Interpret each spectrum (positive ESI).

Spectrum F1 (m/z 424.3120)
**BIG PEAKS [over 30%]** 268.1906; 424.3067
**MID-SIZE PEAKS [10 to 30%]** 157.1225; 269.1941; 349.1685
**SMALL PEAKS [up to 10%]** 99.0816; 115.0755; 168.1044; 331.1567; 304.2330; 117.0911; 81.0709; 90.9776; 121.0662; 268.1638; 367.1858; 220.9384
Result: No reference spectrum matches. No formula scored well. Low-mass fragments fit 157.1225 C9H17O2+, 117.0911 C6H13O2+, 115.0755 C6H11O2+. Observed at 4.5 min.

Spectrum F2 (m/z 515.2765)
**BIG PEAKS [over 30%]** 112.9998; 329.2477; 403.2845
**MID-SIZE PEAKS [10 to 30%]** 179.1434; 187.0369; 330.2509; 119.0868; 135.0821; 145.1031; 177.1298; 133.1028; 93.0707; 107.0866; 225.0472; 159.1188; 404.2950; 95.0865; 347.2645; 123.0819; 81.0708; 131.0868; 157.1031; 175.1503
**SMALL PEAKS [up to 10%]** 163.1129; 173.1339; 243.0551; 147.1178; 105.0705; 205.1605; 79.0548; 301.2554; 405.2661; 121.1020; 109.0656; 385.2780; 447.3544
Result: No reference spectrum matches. No formula scored well. Low-mass fragments fit 121.1020 C9H13+, 109.0656 C7H9O+, 105.0705 C8H9+, 93.0707 C7H9+, 79.0548 C6H7+. Observed at 4.6 min.

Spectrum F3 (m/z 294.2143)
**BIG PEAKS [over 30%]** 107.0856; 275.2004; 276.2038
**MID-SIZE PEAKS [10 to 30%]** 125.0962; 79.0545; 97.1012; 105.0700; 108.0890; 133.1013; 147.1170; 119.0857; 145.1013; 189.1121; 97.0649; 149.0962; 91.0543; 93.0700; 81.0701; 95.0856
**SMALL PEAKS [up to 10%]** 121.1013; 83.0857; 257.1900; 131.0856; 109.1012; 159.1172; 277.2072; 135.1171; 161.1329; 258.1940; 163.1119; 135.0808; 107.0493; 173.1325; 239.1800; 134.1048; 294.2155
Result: Ion formula C18H29O3+; adduct and structure open. What was isolated is the M+1 isotope of that ion. Confidence 0.98. Observed at 4.4 min.

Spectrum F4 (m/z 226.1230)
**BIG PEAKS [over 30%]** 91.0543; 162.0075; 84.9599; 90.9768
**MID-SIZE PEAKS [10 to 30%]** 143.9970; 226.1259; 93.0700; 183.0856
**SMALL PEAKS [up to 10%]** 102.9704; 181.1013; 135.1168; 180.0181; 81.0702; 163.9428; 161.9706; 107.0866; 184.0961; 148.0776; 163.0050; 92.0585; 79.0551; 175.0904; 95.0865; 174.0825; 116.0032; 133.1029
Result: Ion formula probably C15H16NO+. Some main peaks are unassigned, so the spectrum may be mixed. Observed at 4.4 min.

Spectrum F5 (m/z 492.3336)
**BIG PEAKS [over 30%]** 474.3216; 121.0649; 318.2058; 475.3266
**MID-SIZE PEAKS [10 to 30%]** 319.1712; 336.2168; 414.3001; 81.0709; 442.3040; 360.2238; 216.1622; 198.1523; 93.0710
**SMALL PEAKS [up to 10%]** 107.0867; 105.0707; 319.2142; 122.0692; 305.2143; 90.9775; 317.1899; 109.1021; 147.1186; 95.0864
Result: Ion formula probably C28H46NO6+. This scan alone may not settle the call. Confidence 0.67. Observed at 4.5 min.
Fragment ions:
- m/z 81.0709 C6H9+
- m/z 95.0864 C7H11+
- m/z 105.0707 C8H9+
- m/z 109.1021 C8H13+
- m/z 121.0649 C8H9O+
- m/z 318.2058 C19H28NO3+ (loss of C9H18O3)
- m/z 336.2168 C19H30NO4+ (loss of C9H16O2)
- m/z 414.3001 C26H40NO3+ (loss of C2H6O3)
- m/z 474.3216 C28H44NO5+ (loss of H2O)

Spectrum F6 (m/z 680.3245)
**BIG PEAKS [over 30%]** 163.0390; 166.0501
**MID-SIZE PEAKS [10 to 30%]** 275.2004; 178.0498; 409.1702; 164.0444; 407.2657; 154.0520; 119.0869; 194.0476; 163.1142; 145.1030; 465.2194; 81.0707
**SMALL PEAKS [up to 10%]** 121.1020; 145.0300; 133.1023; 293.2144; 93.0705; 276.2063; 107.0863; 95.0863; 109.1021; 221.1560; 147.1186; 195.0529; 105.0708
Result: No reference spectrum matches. No formula scored well. Low-mass fragments fit 121.1020 C9H13+, 107.0863 C8H11+, 95.0863 C7H11+, 93.0705 C7H9+, 81.0707 C6H9+. Observed at 4.4 min.

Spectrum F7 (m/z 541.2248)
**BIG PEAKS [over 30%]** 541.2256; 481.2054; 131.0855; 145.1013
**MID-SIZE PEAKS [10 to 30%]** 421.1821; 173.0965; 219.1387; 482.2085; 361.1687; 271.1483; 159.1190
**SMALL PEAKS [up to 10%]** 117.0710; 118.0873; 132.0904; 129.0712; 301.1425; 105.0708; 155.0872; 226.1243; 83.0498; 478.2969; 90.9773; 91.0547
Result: Ion formula probably C24H38NaO12+. Confidence 0.68. Observed at 4.5 min.
Ranked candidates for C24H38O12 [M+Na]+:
- (3,5,7,9,11-pentaacetyloxy-10-methylundecyl) acetate, CC(=O)OCCC(CC(CC(CC(OC(C)=O)C(C)COC(C)=O)OC(C)=O)OC(C)=O)OC(C)=O (16%)
- none of these (84%)
Fragment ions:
- m/z 83.0498 C5H7O+
- m/z 91.0547 C7H7+
- m/z 105.0708 C8H9+
- m/z 131.0855 C10H11+
- m/z 145.1013 C11H13+
- m/z 173.0965 C12H13O+
- m/z 219.1387 C14H19O2+
- m/z 271.1483 C21H19+
- m/z 301.1425 C16H22NaO4+
- m/z 421.1821 C20H30NaO8+ (loss of C4H8O4)
- m/z 481.2054 C22H34NaO10+ (loss of C2H4O2)
- m/z 541.2256 C24H38NaO12+ (precursor)

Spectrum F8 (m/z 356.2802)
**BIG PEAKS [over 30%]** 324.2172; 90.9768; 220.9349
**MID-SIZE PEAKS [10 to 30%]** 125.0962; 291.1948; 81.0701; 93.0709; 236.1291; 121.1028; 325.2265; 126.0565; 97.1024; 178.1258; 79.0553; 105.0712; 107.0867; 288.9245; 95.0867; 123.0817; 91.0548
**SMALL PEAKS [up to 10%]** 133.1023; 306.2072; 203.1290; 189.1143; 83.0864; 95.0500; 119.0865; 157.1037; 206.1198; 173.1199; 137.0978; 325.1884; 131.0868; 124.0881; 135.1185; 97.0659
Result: Ion formula probably C20H38NO4+. This scan alone may not settle the call. Some main peaks are unassigned, so the spectrum may be mixed. Observed at 4.4 min.

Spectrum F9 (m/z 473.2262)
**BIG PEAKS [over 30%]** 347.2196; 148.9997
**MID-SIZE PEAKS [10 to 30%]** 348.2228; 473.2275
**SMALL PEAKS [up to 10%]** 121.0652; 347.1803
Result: Ion formula probably C21H39NaO8P+. Confidence 0.51. Observed at 4.5 min.
Ranked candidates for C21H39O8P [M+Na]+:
- CCC=CCCCCCCCC(=O)OC(COC(=O)CCC)COP(=O)(O)OCC (10%)
- none of these (90%)
Fragment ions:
- m/z 121.0652 C8H9O+
- m/z 347.2196 C19H32NaO4+ (loss of C2H7O4P)
- m/z 473.2275 C21H39NaO8P+ (precursor)

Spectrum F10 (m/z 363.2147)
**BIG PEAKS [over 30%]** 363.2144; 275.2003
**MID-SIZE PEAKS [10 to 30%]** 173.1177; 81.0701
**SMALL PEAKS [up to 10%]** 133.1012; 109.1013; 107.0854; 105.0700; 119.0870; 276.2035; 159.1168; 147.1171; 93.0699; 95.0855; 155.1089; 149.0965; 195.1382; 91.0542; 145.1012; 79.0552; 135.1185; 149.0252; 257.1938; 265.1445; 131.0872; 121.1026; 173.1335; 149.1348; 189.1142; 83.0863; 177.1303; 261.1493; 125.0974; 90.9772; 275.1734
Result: Ion C19H32NaO5+, likely [M+Na]+ of C19H32O5; structure open. This scan alone may not settle the call. Confidence 0.87. Observed at 4.5 min.
Fragment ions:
- m/z 79.0552 C6H7+
- m/z 81.0701 C6H9+
- m/z 83.0863 C6H11+
- m/z 91.0542 C7H7+
- m/z 93.0699 C7H9+
- m/z 95.0855 C7H11+
- m/z 105.0700 C8H9+
- m/z 107.0854 C8H11+
- m/z 109.1013 C8H13+
- m/z 133.1012 C10H13+
- m/z 145.1012 C11H13+
- m/z 147.1171 C11H15+
- m/z 149.0965 C10H13O+
- m/z 159.1168 C12H15+
- m/z 173.1177 C9H17O3+ (loss of C10H15NaO2)
- m/z 173.1335 C13H17+ (loss of C6H15NaO5)
- m/z 195.1382 C12H19O2+ (loss of C7H13NaO3)
- m/z 261.1493 C16H21O3+ (loss of C3H11NaO2)
- m/z 265.1445 C15H21O4+ (loss of C4H11NaO)
- m/z 275.2003 C18H27O2+ (loss of CH5NaO3)
- m/z 363.2144 C19H32NaO5+ (precursor)

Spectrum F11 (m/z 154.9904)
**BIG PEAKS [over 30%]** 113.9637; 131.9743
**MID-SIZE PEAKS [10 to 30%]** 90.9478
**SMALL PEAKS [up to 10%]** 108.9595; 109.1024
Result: Reads as inorganic or metal-containing ion. Confidence 0.80. Observed at 4.5 min.

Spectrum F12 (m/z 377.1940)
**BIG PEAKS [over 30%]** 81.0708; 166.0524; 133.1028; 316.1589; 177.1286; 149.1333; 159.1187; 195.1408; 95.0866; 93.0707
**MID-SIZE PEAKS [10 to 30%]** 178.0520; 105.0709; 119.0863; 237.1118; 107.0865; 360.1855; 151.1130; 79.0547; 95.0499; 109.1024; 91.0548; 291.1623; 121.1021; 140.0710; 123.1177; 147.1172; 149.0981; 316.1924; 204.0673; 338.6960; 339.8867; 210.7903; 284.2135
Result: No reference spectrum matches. No formula scored well. Low-mass fragments fit 149.1333 C11H17+, 147.1172 C11H15+, 140.0710 C7H10NO2+, 123.1177 C9H15+, 121.1021 C9H13+, 119.0863 C9H11+, 95.0499 C6H7O+, 93.0707 C7H9+, 91.0548 C7H7+, 81.0708 C6H9+, 79.0547 C6H7+. Possible markers: 91.0548 (benzyl or tropylium). Observed at 4.5 min.

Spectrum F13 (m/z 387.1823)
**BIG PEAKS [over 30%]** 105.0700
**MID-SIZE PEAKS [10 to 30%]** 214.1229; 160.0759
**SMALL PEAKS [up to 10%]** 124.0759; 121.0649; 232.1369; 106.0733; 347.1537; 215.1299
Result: Ion C22H27O6+, likely [M+H]+ of C22H26O6; structure open. This scan alone may not settle the call. Confidence 0.78. Observed at 4.5 min.
Ranked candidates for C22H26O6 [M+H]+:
- Cc1ccc(C2OC3COC(c4ccc(C)cc4)OC3C(C(O)CO)O2)cc1 (41%)
- Cc1ccc(C2OCC(C3OC(c4ccc(C)cc4)OC3C(O)CO)O2)cc1 (4%)
- Cc1ccc(C2OCC(C(O)C(O)C3COC(c4ccc(C)cc4)O3)O2)cc1 (3%)
- none of these (52%)
Fragment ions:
- m/z 105.0700 C8H9+
- m/z 121.0649 C8H9O+

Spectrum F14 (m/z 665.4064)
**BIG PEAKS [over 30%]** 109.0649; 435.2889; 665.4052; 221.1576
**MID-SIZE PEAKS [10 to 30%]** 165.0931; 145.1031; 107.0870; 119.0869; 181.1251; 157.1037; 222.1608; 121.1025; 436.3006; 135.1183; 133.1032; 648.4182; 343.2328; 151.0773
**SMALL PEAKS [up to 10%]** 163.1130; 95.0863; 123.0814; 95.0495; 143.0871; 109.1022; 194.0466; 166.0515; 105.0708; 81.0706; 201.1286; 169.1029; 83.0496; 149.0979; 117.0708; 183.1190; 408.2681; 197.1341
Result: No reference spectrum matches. No formula scored well. Low-mass fragments fit 109.0649 C7H9O+, 95.0863 C7H11+, 95.0495 C6H7O+, 83.0496 C5H7O+, 81.0706 C6H9+. Observed at 4.5 min.

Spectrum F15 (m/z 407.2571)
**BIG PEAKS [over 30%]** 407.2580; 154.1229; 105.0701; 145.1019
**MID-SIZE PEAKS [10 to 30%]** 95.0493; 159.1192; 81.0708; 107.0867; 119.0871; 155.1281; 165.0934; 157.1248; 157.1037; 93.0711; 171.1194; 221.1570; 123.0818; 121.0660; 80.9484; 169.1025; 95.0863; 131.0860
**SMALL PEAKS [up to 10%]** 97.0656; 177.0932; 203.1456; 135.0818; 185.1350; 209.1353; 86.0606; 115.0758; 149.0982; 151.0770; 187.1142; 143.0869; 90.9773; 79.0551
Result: Ion formula C27H35O3+; adduct and structure open. This scan alone may not settle the call. Observed at 4.5 min.

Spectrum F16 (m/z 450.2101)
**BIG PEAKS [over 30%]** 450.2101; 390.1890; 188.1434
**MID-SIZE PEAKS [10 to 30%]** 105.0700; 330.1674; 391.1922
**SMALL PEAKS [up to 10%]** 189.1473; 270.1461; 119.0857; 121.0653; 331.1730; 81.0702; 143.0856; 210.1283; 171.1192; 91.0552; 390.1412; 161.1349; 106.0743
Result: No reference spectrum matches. No formula scored well. Precursor loses C2H4O2 to 390.1890, C6H12O6 to 270.1461. Low-mass fragments fit 143.0856 C11H11+, 121.0653 C8H9O+, 119.0857 C9H11+, 105.0700 C8H9+, 81.0702 C6H9+. Observed at 4.5 min.

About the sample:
Organism or sample type: Zea mays
MS platform: Q-Exactive
Study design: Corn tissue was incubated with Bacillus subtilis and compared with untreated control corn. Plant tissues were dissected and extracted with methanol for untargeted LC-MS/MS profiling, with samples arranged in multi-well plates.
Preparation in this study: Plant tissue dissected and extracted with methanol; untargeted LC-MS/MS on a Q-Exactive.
Extract: methanol
Material: corn plant tissue
Treatment: untreated control
Data set: Corn-Bacillus Interaction V
Accession: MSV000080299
